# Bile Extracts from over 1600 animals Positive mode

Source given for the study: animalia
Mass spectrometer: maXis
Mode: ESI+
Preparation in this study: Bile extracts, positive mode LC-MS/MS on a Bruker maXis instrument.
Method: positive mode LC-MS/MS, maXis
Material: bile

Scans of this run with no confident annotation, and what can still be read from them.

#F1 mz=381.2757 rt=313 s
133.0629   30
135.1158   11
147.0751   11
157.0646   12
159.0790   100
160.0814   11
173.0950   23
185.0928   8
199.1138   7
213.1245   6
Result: Low-mass fragments fit 147.0751 C5H11N2O3+.

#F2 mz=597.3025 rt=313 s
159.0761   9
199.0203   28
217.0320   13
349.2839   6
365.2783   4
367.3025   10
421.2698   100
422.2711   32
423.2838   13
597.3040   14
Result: Tentative composition C31H49O9S+. This ion alone may not settle the call.
Fragment ions: m/z 199.0203 C12H7OS+ | m/z 421.2698 C28H37O3+ | m/z 597.3040 C31H49O9S+ precursor

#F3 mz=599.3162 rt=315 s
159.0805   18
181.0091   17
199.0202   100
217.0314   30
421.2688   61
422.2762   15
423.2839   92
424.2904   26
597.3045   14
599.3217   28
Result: Tentative composition C32H48NaO9+. A better scan would help confirm this.
Fragment ions: m/z 159.0805 C11H11O+ | m/z 181.0091 C6H6NaO5+ | m/z 199.0202 C6H8NaO6+ | m/z 217.0314 C6H10NaO7+ | m/z 421.2688 C26H38NaO3+ | m/z 423.2839 C26H40NaO3+ | m/z 599.3217 C32H48NaO9+ precursor

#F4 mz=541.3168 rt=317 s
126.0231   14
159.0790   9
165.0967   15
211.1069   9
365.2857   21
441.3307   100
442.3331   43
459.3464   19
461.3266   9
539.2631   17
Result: Tentative composition C29H47O9+. What was isolated is the M+2 isotope of that ion.

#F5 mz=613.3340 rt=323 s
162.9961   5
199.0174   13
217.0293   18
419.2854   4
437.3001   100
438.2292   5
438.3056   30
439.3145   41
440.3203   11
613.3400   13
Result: Tentative composition C33H50NaO9+.
Fragment ions: m/z 437.3001 C27H42NaO3+ | m/z 439.3145 C27H44NaO3+ | m/z 613.3400 C33H50NaO9+ precursor

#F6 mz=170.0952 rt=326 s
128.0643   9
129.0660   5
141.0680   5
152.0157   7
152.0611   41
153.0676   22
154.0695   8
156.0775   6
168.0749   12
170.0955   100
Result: Tentative composition C12H12N+. May be an in-source fragment.

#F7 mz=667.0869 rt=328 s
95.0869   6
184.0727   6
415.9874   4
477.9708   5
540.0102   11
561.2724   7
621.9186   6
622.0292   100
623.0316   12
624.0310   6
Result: Losses from the precursor: C2H7N to 622.0292. Low-mass fragments fit 95.0869 C7H11+.

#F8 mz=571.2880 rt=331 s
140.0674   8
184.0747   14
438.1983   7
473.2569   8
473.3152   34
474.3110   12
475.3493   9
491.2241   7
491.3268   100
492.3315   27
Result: Ion formula C27H48NaO9S+; adduct and structure open. This ion alone may not settle the call. Some main peaks are unassigned, so the spectrum may be mixed.

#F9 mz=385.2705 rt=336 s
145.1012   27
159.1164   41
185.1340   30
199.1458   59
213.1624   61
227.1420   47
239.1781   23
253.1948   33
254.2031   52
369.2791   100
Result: Tentative composition C25H37O3+.
Fragment ions: m/z 145.1012 C11H13+ | m/z 159.1164 C12H15+ | m/z 185.1340 C14H17+ | m/z 213.1624 C16H21+ | m/z 227.1420 C16H19O+ | m/z 239.1781 C18H23+ | m/z 253.1948 C19H25+

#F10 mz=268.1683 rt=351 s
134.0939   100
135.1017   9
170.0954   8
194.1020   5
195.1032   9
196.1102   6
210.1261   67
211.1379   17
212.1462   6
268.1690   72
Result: Tentative composition C18H22NO+. This ion alone may not settle the call.

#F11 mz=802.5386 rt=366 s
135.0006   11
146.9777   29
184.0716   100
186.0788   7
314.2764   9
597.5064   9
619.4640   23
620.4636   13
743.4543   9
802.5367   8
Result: C46H77NO8P+; most likely C46H78NO9P as [M+H-H2O]+. No structure assigned.
Fragment ions: m/z 184.0716 C5H15NO4P+ | m/z 802.5367 C46H77NO8P+ precursor

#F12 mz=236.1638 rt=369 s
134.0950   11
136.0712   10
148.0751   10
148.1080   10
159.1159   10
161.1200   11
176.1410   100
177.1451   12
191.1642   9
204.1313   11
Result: C14H22NO2+; most likely C14H21NO2 as [M+H]+. No structure assigned. Some main peaks are unassigned, so the spectrum may be mixed.

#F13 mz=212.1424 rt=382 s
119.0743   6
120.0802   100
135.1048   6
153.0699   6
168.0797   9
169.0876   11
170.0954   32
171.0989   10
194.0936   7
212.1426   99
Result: Tentatively N-phenyl-4-propan-2-ylaniline, CC(C)c1ccc(Nc2ccccc2)cc1 (C15H17N, [M+H]+).
Possible structures for C15H17N [M+H]+ (probability): N-phenyl-4-propan-2-ylaniline, CC(C)c1ccc(Nc2ccccc2)cc1, p=65% | not listed, p=35%
Fragment ions: m/z 120.0802 C8H10N+ | m/z 153.0699 C12H9+ | m/z 168.0797 C12H10N+ | m/z 170.0954 C12H12N+ | m/z 212.1426 C15H18N+ precursor

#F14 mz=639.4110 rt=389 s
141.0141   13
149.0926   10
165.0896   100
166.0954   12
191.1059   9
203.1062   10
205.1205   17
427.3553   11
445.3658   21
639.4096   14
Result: Tentative composition C35H59O10+.
Fragment ions: m/z 165.0896 C10H13O2+ | m/z 191.1059 C12H15O2+ | m/z 203.1062 C13H15O2+ | m/z 205.1205 C13H17O2+ | m/z 427.3553 C29H47O2+ | m/z 445.3658 C29H49O3+ | m/z 639.4096 C35H59O10+ precursor

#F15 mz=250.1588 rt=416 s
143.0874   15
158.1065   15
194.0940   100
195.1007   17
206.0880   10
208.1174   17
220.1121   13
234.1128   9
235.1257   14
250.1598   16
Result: Tentative composition C18H20N+. Some main peaks are unassigned, so the spectrum may be mixed.

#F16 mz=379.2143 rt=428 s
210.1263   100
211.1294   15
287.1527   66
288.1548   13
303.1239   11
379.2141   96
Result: Tentative composition C27H27N2+.
Possible structures for C27H26N2 [M+H]+ (probability): 4-[2-(4-anilinophenyl)propan-2-yl]-N-phenylaniline, CC(C)(c1ccc(Nc2ccccc2)cc1)c1ccc(Nc2ccccc2)cc1, p=41% | not listed, p=59%
Fragment ions: m/z 210.1263 C15H16N+ | m/z 287.1527 C20H19N2+ | m/z 379.2141 C27H27N2+ precursor

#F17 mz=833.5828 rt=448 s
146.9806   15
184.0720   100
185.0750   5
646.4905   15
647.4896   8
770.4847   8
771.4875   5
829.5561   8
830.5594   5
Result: Probably PC 40:7, C48H82NO8P, as [M+H]+. What was isolated is the M+1 isotope of that ion.

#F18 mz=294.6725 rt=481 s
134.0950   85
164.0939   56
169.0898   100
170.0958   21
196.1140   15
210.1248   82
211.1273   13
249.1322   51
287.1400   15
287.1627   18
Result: No annotation.

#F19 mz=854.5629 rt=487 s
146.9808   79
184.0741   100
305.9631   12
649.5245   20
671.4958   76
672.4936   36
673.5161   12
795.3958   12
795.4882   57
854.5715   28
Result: Tentative composition C48H82NNaO8P+. This ion alone may not settle the call.
Fragment ions: m/z 146.9808 C2H5NaO4P+ | m/z 795.4882 C45H73NaO8P+ | m/z 854.5715 C48H82NNaO8P+ precursor

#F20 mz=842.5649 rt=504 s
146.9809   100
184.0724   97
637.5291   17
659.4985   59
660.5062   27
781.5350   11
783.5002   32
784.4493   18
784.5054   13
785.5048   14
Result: Tentative composition C47H82NNaO8P+.
Fragment ions: m/z 146.9809 C2H5NaO4P+ | m/z 785.5048 C44H75NaO8P+

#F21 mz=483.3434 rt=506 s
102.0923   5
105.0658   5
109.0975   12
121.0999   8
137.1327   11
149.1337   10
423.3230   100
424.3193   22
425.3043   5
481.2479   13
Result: Tentative composition C26H47N2O6+. This ion alone may not settle the call.
Fragment ions: m/z 102.0923 C5H12NO+ | m/z 105.0658 C3H9N2O2+ | m/z 121.0999 C9H13+ | m/z 137.1327 C10H17+ | m/z 149.1337 C11H17+ | m/z 423.3230 C24H43N2O4+ | m/z 425.3043 C23H41N2O5+

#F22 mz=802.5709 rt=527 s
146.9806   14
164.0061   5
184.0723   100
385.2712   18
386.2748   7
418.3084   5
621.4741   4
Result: Tentative composition C47H81NO7P+.
Fragment ions: m/z 184.0723 C5H15NO4P+

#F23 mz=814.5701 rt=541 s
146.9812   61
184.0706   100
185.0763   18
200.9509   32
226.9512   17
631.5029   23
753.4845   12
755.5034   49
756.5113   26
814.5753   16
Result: Tentative composition C48H81NO7P+. This ion alone may not settle the call.

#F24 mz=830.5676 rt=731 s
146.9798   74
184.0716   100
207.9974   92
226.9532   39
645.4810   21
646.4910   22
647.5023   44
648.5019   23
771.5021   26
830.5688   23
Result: A weak lead: PC 40:8, C48H80NO8P, [M+H]+.
